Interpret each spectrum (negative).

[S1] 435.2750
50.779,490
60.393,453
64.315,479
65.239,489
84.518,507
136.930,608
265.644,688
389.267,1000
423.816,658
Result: Best ion formula, uncertain: C25H39O6-. Much of the strong signal is not assigned to this ion. Elutes at 5.7 min. Collision energy 60.

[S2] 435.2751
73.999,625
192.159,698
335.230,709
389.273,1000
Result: Ion formula C25H39O6-; adduct and structure open. Much of the strong signal is not assigned to this ion. Elutes at 5.5 min. Collision energy 60.

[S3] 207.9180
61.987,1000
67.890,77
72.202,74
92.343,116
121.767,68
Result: Likely inorganic or metal-containing ion. This scan alone may not settle the call. Elutes at 5.5 min. Collision energy 60.

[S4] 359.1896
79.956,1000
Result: Best ion formula, uncertain: C18H31O5S-. This ion alone may not settle the call. Elutes at 5.7 min. Collision energy 60.

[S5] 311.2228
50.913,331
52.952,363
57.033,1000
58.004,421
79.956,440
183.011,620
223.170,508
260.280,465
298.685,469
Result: Best ion formula, uncertain: C18H31O4-. Much of the strong signal is not assigned to this ion. Elutes at 5.6 min. Collision energy 60.

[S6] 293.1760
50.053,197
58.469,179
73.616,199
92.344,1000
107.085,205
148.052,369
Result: Ion formula C17H25O4-; adduct and structure open. Much of the strong signal is not assigned to this ion. Elutes at 5.8 min. Collision energy 60.

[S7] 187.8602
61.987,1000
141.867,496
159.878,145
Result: Likely inorganic or metal-containing ion. Elutes at 5.4 min. Collision energy 60.

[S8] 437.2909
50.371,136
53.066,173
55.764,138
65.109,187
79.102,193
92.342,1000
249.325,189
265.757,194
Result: Best ion formula, uncertain: C25H41O6-. Much of the strong signal is not assigned to this ion. Elutes at 5.5 min. Collision energy 60.

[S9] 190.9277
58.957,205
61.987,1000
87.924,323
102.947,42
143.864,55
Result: Likely inorganic or metal-containing ion. Elutes at 5.6 min. Collision energy 60.

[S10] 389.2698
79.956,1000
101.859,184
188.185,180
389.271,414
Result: Best ion formula, uncertain: C24H37O4-. Much of the strong signal is not assigned to this ion. Elutes at 5.6 min. Collision energy 60.

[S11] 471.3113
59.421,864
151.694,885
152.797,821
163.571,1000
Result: Best ion formula, uncertain: C29H43O5-. This scan alone may not settle the call. Much of the strong signal is not assigned to this ion. Elutes at 5.8 min. Collision energy 60.

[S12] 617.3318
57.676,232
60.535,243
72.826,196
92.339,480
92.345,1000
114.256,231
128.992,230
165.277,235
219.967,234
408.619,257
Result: Best ion formula, uncertain: C32H48F3O8-. This ion alone may not settle the call. Much of the strong signal is not assigned to this ion. Elutes at 5.4 min. Collision energy 60.

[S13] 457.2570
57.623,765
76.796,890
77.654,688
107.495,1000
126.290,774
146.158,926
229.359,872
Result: Best ion formula, uncertain: C25H38NaO6-. This ion alone may not settle the call. Much of the strong signal is not assigned to this ion. Elutes at 5.6 min. Collision energy 60.

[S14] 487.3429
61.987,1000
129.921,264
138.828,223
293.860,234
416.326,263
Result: Best ion formula, uncertain: C30H47O5-. Much of the strong signal is not assigned to this ion. Elutes at 5.5 min. Collision energy 60.

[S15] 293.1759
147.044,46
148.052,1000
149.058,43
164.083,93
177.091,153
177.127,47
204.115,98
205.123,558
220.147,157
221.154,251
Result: Ion formula C17H25O4-; adduct and structure open. Elutes at 5.6 min. Collision energy 60.

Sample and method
Organism or sample type: Rattus norvegicus
Instrument: Thermo Q Exactive Orbitrap
Preparation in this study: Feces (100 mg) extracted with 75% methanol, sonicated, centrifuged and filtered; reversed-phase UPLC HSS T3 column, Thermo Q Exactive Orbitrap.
Run details: material: feces; treatment: normal saline (CCl4 model control); health: CCl4-induced liver fibrosis; time: 2 weeks; chromatography: Reversed phase; ACQUITY UPLC HSS T3 (100 x 2.1mm, 1.8um)
Data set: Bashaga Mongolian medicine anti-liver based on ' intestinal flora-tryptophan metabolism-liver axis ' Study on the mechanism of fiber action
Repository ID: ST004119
